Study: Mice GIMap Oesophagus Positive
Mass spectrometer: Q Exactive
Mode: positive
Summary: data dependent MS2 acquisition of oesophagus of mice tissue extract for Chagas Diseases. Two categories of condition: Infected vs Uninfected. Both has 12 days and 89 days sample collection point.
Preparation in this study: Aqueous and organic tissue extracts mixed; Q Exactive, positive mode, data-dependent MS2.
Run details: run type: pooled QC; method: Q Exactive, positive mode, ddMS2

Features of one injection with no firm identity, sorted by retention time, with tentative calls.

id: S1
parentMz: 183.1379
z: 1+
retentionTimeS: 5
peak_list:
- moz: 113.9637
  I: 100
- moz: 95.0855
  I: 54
  ion: "C7H11+ loss of C4H8O2"
- moz: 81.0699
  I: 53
  ion: "C6H9+"
- moz: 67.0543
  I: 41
  ion: "C5H7+"
- moz: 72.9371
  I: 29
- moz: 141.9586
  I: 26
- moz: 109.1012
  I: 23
  ion: "C8H13+ loss of C3H6O2"
- moz: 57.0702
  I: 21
  ion: "C4H9+"
- moz: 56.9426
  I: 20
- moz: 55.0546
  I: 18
  ion: "C4H7+"
- moz: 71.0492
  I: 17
  ion: "C4H7O+"
- moz: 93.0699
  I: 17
  ion: "C7H9+ loss of C4H10O2"
- moz: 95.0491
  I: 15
  ion: "C6H7O+ loss of C5H12O"
- moz: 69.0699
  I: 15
  ion: "C5H9+"
- moz: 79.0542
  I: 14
  ion: "C6H7+"
- moz: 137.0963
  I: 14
  ion: "C9H13O+ loss of C2H6O"
- moz: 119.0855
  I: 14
  ion: "C9H11+ loss of C2H8O2"
- moz: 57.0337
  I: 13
  ion: "C3H5O+"
-> Likely formula C11H18O2 ([M+H]+, ion C11H19O2+).

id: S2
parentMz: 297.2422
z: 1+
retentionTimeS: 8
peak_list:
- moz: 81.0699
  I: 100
  ion: "C6H9+"
- moz: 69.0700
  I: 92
  ion: "C5H9+"
- moz: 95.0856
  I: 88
  ion: "C7H11+"
- moz: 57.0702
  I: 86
  ion: "C4H9+"
- moz: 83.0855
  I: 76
  ion: "C6H11+"
- moz: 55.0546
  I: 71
  ion: "C4H7+"
- moz: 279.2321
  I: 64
  ion: "C18H31O2+ loss of H2O"
- moz: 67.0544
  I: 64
  ion: "C5H7+"
- moz: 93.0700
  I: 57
  ion: "C7H9+"
- moz: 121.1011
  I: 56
  ion: "C9H13+"
- moz: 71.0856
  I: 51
  ion: "C5H11+"
- moz: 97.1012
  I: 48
  ion: "C7H13+"
- moz: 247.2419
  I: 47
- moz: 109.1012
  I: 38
  ion: "C8H13+"
- moz: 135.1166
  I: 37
  ion: "C10H15+"
- moz: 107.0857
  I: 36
  ion: "C8H11+"
- moz: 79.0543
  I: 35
  ion: "C6H7+"
- moz: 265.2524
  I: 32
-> A weak lead: FA 18:1;O2, C18H34O4, [M+H-H2O]+.

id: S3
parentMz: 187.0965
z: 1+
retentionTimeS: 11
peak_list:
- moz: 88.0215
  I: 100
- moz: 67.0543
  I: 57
  ion: "C5H7+"
- moz: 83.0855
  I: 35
  ion: "C6H11+"
- moz: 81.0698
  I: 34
  ion: "C6H9+"
- moz: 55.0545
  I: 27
  ion: "C4H7+"
- moz: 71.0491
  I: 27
  ion: "C4H7O+"
- moz: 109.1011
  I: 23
  ion: "C8H13+ loss of CH2O4"
- moz: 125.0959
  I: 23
  ion: "C8H13O+ loss of CH2O3"
- moz: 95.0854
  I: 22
  ion: "C7H11+ loss of C2H4O4"
- moz: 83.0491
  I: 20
  ion: "C5H7O+"
- moz: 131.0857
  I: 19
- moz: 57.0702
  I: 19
  ion: "C4H9+"
- moz: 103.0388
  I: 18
  ion: "C4H7O3+ loss of C5H8O"
- moz: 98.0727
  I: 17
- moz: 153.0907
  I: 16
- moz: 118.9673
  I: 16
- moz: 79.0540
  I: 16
  ion: "C6H7+"
- moz: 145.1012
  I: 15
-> Likely formula C9H14O4 ([M+H]+, ion C9H15O4+).

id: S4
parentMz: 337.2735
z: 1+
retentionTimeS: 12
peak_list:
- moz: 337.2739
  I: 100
  ion: "precursor"
- moz: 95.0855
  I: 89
  ion: "C7H11+"
- moz: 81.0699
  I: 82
  ion: "C6H9+"
- moz: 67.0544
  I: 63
  ion: "C5H7+"
- moz: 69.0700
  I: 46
  ion: "C5H9+"
- moz: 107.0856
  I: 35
  ion: "C8H11+"
- moz: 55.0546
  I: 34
  ion: "C4H7+"
- moz: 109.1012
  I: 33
  ion: "C8H13+"
- moz: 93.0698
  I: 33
  ion: "C7H9+"
- moz: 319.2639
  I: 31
  ion: "C21H35O2+ loss of H2O"
- moz: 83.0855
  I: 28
  ion: "C6H11+"
- moz: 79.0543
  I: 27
  ion: "C6H7+"
- moz: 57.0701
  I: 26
  ion: "C4H9+"
- moz: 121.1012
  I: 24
  ion: "C9H13+"
- moz: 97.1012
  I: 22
  ion: "C7H13+"
- moz: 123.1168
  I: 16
  ion: "C9H15+"
- moz: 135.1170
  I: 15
  ion: "C10H15+"
- moz: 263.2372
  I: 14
  ion: "C18H31O+ loss of C3H6O2"
-> A weak lead: MG 18:2, C21H38O4, [M+H-H2O]+.

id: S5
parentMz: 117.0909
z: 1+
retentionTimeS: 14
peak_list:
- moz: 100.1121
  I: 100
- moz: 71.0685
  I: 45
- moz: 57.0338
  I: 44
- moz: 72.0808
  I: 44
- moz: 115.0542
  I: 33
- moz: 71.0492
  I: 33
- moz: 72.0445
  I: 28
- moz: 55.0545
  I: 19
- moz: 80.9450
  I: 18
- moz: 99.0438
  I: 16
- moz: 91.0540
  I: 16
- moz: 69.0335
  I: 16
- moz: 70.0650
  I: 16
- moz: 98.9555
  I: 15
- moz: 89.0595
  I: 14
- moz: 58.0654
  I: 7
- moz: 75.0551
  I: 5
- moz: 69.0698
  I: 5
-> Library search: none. No confident formula. Precursor loses C2H4 to 89.0595, C2H6O to 71.0492. By mass alone: 89.0595 C4H9O2+, 75.0551 C2H7N2O+, 72.0808 C4H10N+, 72.0445 C3H6NO+, 71.0492 C4H7O+, 70.0650 C4H8N+, 69.0698 C5H9+, 58.0654 C3H8N+, 57.0338 C3H5O+, 55.0545 C4H7+.

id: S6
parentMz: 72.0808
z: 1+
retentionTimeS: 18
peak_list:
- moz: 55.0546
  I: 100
  ion: "C4H7+ loss of NH3"
- moz: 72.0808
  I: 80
  ion: "precursor"
- moz: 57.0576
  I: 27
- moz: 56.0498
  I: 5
  ion: "C3H6N+ loss of CH4"
- moz: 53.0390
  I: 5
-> The ion is C4H10N+. Possibly formed in the source.

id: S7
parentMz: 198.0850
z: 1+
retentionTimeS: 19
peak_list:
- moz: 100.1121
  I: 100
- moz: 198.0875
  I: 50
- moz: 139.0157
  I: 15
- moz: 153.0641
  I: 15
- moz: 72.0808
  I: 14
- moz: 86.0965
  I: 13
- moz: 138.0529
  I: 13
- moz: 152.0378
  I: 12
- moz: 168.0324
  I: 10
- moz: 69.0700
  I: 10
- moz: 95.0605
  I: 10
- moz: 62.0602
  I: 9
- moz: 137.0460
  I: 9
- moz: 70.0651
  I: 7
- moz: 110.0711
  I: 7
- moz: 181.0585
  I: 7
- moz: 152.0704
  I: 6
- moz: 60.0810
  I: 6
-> Ion formula probably C6H13N3NaO3+. Another ion of the same compound would help confirm this. Some main peaks are unassigned, so the spectrum may be mixed.

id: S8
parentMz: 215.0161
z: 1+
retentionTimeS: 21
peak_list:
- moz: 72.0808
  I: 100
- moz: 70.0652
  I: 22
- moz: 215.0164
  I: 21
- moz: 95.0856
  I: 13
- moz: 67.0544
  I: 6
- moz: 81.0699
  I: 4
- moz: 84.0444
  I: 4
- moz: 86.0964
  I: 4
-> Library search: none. No confident formula.

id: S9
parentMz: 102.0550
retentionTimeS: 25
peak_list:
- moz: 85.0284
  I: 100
  ion: "C4H5O2+ loss of NH3"
- moz: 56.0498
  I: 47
  ion: "C3H6N+ loss of CH2O2"
- moz: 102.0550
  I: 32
  ion: "precursor"
- moz: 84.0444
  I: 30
  ion: "C4H6NO+ loss of H2O"
- moz: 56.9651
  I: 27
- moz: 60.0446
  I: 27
  ion: "C2H6NO+ loss of C2H2O"
- moz: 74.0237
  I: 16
  ion: "C2H4NO2+ loss of C2H4"
- moz: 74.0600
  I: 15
  ion: "C3H8NO+ loss of CO"
- moz: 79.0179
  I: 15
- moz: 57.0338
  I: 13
  ion: "C3H5O+ loss of CH3NO"
- moz: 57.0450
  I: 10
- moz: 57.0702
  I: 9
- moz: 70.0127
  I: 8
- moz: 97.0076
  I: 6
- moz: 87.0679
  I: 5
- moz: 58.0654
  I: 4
  ion: "C3H8N+ loss of CO2"
- moz: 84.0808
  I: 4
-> Likely formula C4H7NO2 ([M+H]+, ion C4H8NO2+).
Candidates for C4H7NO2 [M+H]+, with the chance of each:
0.17 Acetoacetamide, CC(=O)CC(N)=O
0.83 other

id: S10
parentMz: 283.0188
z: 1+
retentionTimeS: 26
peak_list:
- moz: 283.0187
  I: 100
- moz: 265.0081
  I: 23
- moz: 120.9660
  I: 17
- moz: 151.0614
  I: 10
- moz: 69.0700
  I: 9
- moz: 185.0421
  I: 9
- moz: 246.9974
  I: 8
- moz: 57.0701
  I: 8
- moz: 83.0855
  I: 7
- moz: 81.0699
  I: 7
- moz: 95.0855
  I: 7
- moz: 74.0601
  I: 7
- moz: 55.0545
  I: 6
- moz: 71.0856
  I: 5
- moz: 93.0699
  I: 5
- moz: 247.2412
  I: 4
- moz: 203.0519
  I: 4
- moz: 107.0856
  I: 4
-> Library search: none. No confident formula. Precursor loses H2O to 265.0081, 2 H2O to 246.9974, H3PO4 to 185.0421, C6H10O5 to 120.9660. By mass alone: 81.0699 C6H9+, 74.0601 C3H8NO+, 71.0856 C5H11+, 69.0700 C5H9+, 57.0701 C4H9+, 55.0545 C4H7+.

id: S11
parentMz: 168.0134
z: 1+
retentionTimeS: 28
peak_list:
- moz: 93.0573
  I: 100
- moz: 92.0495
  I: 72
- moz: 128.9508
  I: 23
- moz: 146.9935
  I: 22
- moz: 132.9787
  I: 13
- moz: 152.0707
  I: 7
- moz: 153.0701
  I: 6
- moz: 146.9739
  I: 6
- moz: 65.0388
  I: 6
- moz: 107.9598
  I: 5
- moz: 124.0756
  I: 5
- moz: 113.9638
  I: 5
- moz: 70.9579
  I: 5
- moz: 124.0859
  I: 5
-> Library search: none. No confident formula. By mass alone: 65.0388 C5H5+.

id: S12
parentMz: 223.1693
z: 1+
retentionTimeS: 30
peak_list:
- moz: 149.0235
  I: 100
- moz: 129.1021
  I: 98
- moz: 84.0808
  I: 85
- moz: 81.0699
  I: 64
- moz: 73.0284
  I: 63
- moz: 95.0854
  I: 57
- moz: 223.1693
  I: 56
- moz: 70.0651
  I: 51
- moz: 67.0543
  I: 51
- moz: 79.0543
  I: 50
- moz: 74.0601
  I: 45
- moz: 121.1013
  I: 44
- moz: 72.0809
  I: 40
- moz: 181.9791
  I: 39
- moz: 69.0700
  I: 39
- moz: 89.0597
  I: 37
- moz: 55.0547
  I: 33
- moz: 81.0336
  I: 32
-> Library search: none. No confident formula. By mass alone: 121.1013 C9H13+, 95.0854 C7H11+, 89.0597 C4H9O2+, 81.0699 C6H9+, 81.0336 C5H5O+, 79.0543 C6H7+, 73.0284 C3H5O2+, 72.0809 C4H10N+, 69.0700 C5H9+, 67.0543 C5H7+, 55.0547 C4H7+.

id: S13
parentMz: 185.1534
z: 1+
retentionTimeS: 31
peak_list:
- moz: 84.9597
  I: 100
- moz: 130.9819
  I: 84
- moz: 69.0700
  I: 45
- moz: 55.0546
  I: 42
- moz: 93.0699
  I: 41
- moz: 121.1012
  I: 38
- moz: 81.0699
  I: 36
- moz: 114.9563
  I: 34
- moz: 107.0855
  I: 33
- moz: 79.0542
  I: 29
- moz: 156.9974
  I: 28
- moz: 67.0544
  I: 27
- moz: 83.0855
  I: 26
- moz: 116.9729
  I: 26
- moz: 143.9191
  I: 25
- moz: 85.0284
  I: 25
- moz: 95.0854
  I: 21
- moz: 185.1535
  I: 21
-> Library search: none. No confident formula. By mass alone: 95.0854 C7H11+, 85.0284 C4H5O2+, 83.0855 C6H11+, 81.0699 C6H9+, 69.0700 C5H9+, 67.0544 C5H7+, 55.0546 C4H7+.

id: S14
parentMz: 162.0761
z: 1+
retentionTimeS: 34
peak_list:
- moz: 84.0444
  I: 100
  ion: "C4H6NO+ loss of C2H6O3"
- moz: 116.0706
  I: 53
  ion: "C5H10NO2+ loss of CH2O2"
- moz: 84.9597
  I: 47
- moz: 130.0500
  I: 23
  ion: "C5H8NO3+ loss of CH4O"
- moz: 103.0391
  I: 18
  ion: "C4H7O3+ loss of C2H5NO"
- moz: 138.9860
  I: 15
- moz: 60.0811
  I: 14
  ion: "C3H10N+"
- moz: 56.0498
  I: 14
  ion: "C3H6N+"
- moz: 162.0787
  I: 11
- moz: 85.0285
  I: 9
  ion: "C4H5O2+ loss of C2H7NO2"
- moz: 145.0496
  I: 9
  ion: "C6H9O4+ loss of NH3"
- moz: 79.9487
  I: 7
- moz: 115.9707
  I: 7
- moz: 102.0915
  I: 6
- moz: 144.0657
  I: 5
  ion: "C6H10NO3+ loss of H2O"
- moz: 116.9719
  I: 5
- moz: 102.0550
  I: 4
  ion: "C4H8NO2+ loss of C2H4O2"
- moz: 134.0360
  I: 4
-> [M+H]+ of C6H11NO4; best candidate, uncertain: Glutamic acid gamma methyl ester, COC(=O)CCC(N)C(=O)O. Likely class: Carboxylic acids and derivatives.
Candidates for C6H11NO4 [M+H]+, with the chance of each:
0.66 Glutamic acid gamma methyl ester, COC(=O)CCC(N)C(=O)O
0.34 other

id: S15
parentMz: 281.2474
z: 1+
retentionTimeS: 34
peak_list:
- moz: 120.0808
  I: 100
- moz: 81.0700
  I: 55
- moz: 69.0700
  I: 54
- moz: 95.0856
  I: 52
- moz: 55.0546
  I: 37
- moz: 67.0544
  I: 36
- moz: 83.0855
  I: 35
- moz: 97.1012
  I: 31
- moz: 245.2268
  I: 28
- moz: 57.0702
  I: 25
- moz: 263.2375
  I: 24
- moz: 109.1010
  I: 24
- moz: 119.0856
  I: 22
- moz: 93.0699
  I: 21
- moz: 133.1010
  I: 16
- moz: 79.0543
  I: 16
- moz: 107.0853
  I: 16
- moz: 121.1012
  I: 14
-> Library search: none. No confident formula. Precursor loses H2O to 263.2375, 2 H2O to 245.2268. By mass alone: 121.1012 C9H13+, 109.1010 C8H13+, 107.0853 C8H11+, 97.1012 C7H13+, 95.0856 C7H11+, 93.0699 C7H9+, 83.0855 C6H11+, 81.0700 C6H9+, 79.0543 C6H7+, 69.0700 C5H9+, 67.0544 C5H7+, 57.0702 C4H9+, 55.0546 C4H7+.

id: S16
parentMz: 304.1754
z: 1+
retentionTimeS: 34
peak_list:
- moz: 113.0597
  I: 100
  ion: "C6H9O2+"
- moz: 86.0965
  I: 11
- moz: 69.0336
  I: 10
  ion: "C4H5O+"
- moz: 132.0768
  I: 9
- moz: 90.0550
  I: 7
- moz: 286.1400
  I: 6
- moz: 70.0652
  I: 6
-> [M+NH4]+ of C14H22O6; best candidate, uncertain: C=C(C)C(=O)OCCOCCOCCOC(=O)C(=C)C. Likely class: Carboxylic acids and derivatives.
Candidates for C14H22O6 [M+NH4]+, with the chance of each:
0.57 C=C(C)C(=O)OCCOCCOCCOC(=O)C(=C)C
0.43 other

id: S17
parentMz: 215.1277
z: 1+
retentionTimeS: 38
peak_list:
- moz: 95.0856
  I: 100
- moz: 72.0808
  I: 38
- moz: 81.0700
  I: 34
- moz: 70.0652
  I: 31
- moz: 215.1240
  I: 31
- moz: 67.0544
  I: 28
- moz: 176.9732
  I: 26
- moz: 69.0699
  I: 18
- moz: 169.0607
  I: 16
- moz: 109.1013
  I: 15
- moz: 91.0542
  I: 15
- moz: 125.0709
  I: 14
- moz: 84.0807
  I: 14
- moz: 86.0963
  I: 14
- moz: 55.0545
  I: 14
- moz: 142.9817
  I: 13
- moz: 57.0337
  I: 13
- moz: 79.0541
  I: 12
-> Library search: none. No confident formula. Precursor loses C6H10O4 to 69.0699. By mass alone: 109.1013 C8H13+, 95.0856 C7H11+, 86.0963 C5H12N+, 84.0807 C5H10N+, 81.0700 C6H9+, 79.0541 C6H7+, 72.0808 C4H10N+, 70.0652 C4H8N+, 69.0699 C5H9+, 67.0544 C5H7+, 57.0337 C3H5O+, 55.0545 C4H7+.

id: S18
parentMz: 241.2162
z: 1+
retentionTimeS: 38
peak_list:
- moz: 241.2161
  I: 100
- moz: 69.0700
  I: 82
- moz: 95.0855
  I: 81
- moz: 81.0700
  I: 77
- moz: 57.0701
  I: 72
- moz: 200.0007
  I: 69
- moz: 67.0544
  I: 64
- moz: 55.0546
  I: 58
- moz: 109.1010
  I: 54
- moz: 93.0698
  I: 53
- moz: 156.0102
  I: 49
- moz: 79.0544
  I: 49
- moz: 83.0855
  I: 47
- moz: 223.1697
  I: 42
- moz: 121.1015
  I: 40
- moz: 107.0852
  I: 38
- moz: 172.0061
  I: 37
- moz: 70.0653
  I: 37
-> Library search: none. No confident formula. By mass alone: 109.1010 C8H13+, 95.0855 C7H11+, 83.0855 C6H11+, 81.0700 C6H9+, 69.0700 C5H9+, 67.0544 C5H7+, 57.0701 C4H9+, 55.0546 C4H7+.

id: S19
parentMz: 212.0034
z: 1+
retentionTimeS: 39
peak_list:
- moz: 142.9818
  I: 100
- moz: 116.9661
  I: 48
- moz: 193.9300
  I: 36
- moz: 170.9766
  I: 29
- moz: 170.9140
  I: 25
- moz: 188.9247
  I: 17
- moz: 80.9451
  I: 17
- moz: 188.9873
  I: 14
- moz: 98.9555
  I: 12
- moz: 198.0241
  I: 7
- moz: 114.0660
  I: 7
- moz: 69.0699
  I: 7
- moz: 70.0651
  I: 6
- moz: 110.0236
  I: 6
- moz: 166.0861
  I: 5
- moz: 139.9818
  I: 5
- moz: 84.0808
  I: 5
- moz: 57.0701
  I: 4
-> Reads as inorganic or metal-containing ion. A better scan would help confirm this.

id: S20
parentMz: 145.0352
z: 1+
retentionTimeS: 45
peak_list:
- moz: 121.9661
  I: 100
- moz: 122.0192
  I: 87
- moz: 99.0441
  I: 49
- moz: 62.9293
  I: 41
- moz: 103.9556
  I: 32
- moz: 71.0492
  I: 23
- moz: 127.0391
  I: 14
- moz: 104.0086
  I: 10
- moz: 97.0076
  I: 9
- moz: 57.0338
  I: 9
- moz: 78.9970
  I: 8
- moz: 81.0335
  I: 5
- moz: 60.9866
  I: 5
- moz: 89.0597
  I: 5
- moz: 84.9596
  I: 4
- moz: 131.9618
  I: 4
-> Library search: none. No confident formula. By mass alone: 99.0441 C5H7O2+, 71.0492 C4H7O+.

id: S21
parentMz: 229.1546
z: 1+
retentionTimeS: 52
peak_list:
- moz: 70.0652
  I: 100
  ion: "C4H8N+"
- moz: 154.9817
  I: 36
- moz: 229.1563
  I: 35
  ion: "precursor"
- moz: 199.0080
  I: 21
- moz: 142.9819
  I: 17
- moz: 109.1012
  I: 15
  ion: "C8H13+"
- moz: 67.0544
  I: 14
  ion: "C5H7+"
- moz: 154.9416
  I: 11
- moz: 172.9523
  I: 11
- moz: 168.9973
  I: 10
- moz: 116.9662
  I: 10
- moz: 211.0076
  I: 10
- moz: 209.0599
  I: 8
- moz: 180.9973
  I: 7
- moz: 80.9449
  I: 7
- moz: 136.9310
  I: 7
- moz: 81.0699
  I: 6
  ion: "C6H9+"
- moz: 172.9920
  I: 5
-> Likely formula C11H20N2O3 ([M+H]+, ion C11H21N2O3+). Likely class: Carboxylic acids and derivatives.

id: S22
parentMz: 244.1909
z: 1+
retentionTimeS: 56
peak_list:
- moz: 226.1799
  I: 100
  ion: "C13H24NO2+ loss of H2O"
- moz: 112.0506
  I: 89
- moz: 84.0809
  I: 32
  ion: "C5H10N+"
- moz: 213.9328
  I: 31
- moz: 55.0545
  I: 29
  ion: "C4H7+"
- moz: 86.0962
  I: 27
  ion: "C5H12N+"
- moz: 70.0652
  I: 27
  ion: "C4H8N+"
- moz: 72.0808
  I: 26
  ion: "C4H10N+"
- moz: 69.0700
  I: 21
  ion: "C5H9+"
- moz: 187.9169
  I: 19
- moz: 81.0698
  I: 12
  ion: "C6H9+"
- moz: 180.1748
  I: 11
  ion: "C12H22N+ loss of CH2O2 + H2O"
- moz: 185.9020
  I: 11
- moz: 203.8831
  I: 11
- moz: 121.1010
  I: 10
  ion: "C9H13+"
- moz: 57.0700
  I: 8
  ion: "C4H9+"
- moz: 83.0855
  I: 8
  ion: "C6H11+"
- moz: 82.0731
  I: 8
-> Likely formula C13H25NO3 ([M+H]+, ion C13H26NO3+).

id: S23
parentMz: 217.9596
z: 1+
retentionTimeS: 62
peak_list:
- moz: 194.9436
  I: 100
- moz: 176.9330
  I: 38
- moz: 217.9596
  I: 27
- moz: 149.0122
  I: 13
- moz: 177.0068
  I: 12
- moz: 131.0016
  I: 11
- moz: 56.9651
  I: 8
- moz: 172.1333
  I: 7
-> Likely salt cluster ion: C4H7NO3NaK2+.

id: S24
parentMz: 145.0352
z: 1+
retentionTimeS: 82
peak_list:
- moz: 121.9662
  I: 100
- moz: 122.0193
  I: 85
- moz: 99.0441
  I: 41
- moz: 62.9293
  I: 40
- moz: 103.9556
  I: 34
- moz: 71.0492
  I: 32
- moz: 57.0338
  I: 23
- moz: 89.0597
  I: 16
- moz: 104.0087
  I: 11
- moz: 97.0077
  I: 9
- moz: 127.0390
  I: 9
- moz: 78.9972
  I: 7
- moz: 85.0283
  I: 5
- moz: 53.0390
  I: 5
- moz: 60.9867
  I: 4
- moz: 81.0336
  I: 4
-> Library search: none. No confident formula. By mass alone: 99.0441 C5H7O2+, 85.0283 C4H5O2+, 71.0492 C4H7O+.

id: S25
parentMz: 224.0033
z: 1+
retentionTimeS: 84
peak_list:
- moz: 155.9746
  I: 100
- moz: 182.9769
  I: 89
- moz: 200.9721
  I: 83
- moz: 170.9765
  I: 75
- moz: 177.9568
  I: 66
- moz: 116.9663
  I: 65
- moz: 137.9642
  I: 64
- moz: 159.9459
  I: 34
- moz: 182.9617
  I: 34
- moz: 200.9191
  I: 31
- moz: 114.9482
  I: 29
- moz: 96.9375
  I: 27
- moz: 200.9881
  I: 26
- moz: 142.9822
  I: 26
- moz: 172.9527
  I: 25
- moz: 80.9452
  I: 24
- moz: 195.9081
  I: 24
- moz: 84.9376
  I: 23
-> Reads as inorganic or metal-containing ion.
